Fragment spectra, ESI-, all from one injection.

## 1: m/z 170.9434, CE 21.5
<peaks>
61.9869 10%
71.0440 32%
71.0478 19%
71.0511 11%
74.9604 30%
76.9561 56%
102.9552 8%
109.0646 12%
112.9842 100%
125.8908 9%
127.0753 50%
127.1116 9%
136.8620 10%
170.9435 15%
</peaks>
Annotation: Reads as inorganic or metal-containing ion. The spectrum may be mixed. RT 28.7 min.

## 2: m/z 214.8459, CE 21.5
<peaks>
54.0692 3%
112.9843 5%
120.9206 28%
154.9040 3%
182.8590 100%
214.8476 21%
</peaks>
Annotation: Reads as inorganic or metal-containing ion. A better scan would help confirm this. The spectrum may be mixed. RT 28.8 min.

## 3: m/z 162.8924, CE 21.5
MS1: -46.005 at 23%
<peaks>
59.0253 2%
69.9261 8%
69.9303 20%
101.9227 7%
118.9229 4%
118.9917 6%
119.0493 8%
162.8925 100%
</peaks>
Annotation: Reads as inorganic or metal-containing ion. RT 28.7 min.

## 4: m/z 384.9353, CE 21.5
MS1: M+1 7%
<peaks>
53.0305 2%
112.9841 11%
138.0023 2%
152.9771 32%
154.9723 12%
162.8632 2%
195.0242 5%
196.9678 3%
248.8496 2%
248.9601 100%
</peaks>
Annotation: Reads as inorganic or metal-containing ion. RT 28.7 min.

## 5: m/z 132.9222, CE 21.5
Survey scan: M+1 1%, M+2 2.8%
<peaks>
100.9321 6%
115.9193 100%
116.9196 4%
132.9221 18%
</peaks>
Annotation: Reads as inorganic or metal-containing ion. A better scan would help confirm this. RT 28.8 min.

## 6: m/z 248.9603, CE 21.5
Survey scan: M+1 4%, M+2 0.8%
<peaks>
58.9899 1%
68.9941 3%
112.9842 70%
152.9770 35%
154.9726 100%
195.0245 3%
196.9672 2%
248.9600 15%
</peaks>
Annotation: Reads as inorganic or metal-containing ion. RT 28.7 min.

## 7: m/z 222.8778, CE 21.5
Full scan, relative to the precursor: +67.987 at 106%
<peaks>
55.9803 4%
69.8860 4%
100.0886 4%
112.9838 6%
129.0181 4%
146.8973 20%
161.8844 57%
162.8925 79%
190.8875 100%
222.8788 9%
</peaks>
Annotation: Reads as inorganic or metal-containing ion. RT 28.7 min.

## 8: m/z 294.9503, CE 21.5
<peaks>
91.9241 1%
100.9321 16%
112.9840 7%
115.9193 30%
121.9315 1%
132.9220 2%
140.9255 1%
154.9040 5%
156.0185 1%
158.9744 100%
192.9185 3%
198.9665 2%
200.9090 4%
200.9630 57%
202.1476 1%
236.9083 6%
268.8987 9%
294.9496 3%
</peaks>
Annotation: Reads as inorganic or metal-containing ion. RT 28.8 min.

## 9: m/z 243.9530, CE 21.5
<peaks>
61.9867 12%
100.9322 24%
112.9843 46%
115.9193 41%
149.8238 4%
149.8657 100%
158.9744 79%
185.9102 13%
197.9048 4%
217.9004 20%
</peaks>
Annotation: Reads as inorganic or metal-containing ion. The spectrum may be mixed. RT 28.8 min.

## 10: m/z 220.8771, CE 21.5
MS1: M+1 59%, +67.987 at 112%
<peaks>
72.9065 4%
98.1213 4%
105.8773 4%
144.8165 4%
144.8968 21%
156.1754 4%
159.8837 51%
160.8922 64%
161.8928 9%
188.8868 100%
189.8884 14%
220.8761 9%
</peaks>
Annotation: Reads as inorganic or metal-containing ion. RT 28.8 min.

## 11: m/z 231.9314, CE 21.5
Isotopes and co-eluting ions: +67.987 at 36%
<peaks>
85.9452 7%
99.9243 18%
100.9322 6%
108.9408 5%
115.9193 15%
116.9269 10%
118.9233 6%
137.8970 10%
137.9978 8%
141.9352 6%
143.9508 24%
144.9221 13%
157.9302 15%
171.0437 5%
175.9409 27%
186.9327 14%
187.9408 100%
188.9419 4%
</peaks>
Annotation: Reads as inorganic or metal-containing ion. RT 28.8 min.

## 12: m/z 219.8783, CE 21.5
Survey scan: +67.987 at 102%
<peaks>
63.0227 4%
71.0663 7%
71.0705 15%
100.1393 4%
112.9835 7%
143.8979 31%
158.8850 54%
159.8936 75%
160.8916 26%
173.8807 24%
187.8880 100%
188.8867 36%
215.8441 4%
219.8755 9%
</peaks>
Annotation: Reads as inorganic or metal-containing ion. RT 28.8 min.

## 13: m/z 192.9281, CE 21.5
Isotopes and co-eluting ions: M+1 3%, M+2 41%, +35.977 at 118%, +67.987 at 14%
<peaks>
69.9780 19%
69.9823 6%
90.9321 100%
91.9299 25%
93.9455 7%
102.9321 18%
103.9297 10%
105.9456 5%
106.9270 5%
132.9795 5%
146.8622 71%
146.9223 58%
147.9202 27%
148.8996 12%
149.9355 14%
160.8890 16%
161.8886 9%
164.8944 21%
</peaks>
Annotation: Reads as inorganic or metal-containing ion. RT 28.8 min.

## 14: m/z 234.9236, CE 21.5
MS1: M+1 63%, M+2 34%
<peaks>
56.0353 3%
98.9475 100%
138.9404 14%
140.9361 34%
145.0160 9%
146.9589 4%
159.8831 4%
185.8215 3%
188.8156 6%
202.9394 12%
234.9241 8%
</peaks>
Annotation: Reads as inorganic or metal-containing ion. RT 28.7 min.

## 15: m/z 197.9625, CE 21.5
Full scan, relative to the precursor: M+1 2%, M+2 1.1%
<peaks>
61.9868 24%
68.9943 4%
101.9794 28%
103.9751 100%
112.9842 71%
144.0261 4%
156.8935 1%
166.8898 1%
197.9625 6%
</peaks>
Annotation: Reads as inorganic or metal-containing ion. RT 28.7 min.

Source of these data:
Sample origin: Solanum lycopersicum
MS platform: Thermo Q Exactive Plus Orbitrap
Preparation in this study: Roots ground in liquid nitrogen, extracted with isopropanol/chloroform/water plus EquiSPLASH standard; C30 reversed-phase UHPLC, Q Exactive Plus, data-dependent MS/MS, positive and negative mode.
Method: C30 reversed phase, negative mode
Extract: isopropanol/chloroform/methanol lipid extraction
Strain: Moneymaker
Treatment: control (no waterlogging)
Material: roots
Data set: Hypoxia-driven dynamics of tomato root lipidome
